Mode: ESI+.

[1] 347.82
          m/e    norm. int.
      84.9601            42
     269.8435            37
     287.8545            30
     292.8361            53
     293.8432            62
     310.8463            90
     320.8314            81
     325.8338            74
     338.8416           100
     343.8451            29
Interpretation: Reads as inorganic or metal-containing ion. Eluted at 0.8 min.

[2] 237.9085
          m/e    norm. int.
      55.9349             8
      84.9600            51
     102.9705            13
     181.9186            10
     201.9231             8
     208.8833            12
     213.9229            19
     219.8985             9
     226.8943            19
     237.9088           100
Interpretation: Reads as inorganic or metal-containing ion. Eluted at 0.8 min.

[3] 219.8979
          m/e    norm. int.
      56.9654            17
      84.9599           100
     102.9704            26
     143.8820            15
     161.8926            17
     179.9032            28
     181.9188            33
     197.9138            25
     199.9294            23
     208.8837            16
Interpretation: Reads as inorganic or metal-containing ion. Eluted at 0.8 min.

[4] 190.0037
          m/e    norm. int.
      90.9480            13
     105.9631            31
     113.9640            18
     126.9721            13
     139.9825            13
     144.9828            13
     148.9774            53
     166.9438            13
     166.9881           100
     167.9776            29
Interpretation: Reads as inorganic or metal-containing ion. Eluted at 0.8 min.

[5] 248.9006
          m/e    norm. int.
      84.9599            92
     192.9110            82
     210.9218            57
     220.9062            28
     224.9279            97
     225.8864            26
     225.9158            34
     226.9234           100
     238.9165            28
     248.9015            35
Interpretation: Reads as inorganic or metal-containing ion. Eluted at 0.8 min.

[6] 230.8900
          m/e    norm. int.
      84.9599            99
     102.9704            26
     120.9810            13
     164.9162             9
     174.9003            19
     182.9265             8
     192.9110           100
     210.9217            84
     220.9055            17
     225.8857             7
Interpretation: Reads as inorganic or metal-containing ion. Eluted at 0.8 min.

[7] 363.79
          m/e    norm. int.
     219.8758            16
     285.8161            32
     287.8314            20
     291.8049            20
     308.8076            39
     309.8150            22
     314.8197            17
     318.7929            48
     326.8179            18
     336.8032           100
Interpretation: Reads as inorganic or metal-containing ion. Eluted at 0.8 min.

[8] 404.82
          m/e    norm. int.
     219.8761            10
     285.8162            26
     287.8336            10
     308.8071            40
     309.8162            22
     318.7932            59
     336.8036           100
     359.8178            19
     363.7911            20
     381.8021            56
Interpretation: Reads as inorganic or metal-containing ion. Eluted at 0.8 min.

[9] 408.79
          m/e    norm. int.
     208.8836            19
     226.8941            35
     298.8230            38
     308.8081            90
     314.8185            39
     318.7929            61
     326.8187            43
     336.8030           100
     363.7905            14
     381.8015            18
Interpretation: Reads as inorganic or metal-containing ion. Eluted at 0.8 min.

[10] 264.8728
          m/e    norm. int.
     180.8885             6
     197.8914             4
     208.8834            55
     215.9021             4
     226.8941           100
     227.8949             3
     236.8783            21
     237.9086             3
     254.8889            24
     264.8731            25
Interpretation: Reads as inorganic or metal-containing ion. Eluted at 0.9 min.

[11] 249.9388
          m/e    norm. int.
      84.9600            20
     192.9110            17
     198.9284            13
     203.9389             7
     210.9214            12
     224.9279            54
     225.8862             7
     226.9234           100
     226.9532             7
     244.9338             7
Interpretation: Reads as inorganic or metal-containing ion. Eluted at 0.9 min.

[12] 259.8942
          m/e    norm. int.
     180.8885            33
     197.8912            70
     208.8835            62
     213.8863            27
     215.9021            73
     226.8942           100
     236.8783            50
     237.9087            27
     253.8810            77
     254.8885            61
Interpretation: Reads as inorganic or metal-containing ion. Eluted at 0.9 min.

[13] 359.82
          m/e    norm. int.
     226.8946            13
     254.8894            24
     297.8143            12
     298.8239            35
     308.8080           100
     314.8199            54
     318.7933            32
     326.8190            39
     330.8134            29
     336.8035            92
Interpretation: Reads as inorganic or metal-containing ion. Eluted at 0.9 min.

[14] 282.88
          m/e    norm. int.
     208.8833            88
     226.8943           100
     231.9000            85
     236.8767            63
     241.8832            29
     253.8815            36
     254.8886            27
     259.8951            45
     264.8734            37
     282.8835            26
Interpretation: Reads as inorganic or metal-containing ion. Eluted at 0.9 min.

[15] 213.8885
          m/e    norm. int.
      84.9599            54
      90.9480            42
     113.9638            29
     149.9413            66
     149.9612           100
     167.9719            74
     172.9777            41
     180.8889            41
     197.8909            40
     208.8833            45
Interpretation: Reads as inorganic or metal-containing ion. Eluted at 0.9 min.

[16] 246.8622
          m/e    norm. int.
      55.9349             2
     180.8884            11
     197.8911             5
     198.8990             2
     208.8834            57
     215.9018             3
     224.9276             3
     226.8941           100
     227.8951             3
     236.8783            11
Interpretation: Reads as inorganic or metal-containing ion. Eluted at 0.9 min.

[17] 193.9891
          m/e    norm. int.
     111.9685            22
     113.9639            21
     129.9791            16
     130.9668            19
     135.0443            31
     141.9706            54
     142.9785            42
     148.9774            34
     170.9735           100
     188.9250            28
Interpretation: Reads as inorganic or metal-containing ion. Eluted at 0.9 min.

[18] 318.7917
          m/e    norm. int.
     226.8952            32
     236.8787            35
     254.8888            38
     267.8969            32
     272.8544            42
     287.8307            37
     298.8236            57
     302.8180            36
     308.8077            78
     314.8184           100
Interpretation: Reads as inorganic or metal-containing ion. Eluted at 0.9 min.

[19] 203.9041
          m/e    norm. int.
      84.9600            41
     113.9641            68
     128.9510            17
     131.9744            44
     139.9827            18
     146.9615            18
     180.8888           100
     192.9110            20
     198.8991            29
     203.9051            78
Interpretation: Reads as inorganic or metal-containing ion. Eluted at 0.9 min.

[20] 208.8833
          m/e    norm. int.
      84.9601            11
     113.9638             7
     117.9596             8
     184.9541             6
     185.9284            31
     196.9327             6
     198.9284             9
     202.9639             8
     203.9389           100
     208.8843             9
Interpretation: Reads as inorganic or metal-containing ion. Eluted at 0.9 min.

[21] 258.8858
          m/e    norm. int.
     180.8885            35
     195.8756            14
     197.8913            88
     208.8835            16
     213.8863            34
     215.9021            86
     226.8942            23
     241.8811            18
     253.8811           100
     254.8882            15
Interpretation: Reads as inorganic or metal-containing ion. Eluted at 0.9 min.

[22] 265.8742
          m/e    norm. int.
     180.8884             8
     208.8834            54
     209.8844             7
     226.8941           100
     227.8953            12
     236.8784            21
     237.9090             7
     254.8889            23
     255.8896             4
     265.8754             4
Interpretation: Reads as inorganic or metal-containing ion. Eluted at 0.9 min.

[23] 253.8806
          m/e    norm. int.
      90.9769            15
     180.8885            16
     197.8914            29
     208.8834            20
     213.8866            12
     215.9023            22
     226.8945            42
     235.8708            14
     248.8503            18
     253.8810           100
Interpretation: Reads as inorganic or metal-containing ion. Eluted at 0.9 min.

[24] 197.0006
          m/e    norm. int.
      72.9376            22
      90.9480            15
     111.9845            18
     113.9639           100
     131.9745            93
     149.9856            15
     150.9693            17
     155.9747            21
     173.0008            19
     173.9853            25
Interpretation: Reads as inorganic or metal-containing ion. Eluted at 0.9 min.

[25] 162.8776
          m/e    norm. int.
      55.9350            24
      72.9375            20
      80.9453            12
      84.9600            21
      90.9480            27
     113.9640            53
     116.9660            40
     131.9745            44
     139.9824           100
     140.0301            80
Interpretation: Reads as inorganic or metal-containing ion. Eluted at 1.0 min.

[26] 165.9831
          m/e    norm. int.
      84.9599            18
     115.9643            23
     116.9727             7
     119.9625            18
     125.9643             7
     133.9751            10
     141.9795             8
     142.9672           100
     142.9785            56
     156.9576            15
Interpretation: Reads as inorganic or metal-containing ion. Eluted at 1.0 min.

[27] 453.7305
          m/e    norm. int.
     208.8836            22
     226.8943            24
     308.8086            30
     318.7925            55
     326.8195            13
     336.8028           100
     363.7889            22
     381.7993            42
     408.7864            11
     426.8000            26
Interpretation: Reads as inorganic or metal-containing ion. Eluted at 1.0 min.

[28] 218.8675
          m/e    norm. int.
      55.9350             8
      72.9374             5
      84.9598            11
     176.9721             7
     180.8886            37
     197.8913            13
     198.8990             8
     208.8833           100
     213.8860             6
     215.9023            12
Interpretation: Reads as inorganic or metal-containing ion. Eluted at 1.0 min.

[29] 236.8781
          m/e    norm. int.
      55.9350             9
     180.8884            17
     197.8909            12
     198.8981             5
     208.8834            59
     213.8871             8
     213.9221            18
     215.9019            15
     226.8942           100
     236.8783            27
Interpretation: Reads as inorganic or metal-containing ion. Eluted at 1.0 min.

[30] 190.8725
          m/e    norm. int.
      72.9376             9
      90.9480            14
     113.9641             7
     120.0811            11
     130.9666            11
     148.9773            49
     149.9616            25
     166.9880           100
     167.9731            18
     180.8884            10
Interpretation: Reads as inorganic or metal-containing ion. Eluted at 1.0 min.

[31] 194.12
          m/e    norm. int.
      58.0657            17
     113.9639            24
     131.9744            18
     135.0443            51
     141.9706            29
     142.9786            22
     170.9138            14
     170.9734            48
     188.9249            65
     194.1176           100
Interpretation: Formula: undetermined. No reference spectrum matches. Eluted at 1.0 min.

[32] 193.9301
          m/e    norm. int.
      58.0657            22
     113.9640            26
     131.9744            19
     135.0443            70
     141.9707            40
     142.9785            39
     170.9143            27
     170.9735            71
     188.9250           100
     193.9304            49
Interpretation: Formula: undetermined. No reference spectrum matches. Eluted at 1.0 min.

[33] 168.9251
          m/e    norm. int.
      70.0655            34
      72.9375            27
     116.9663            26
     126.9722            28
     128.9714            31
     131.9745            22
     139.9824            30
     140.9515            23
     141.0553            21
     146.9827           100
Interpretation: Reads as inorganic or metal-containing ion. Eluted at 1.0 min.

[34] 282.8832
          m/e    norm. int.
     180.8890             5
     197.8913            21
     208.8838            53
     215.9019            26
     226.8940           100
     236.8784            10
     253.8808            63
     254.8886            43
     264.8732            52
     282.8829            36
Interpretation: Reads as inorganic or metal-containing ion. Eluted at 1.4 min.

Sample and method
MS platform: Q Exactive
Run details: run type: blank; method: reverse phase C18, positive ESI, Q Exactive
Dataset: ABX 3D Mouse Plates 1-16
Tags: 3DMouse
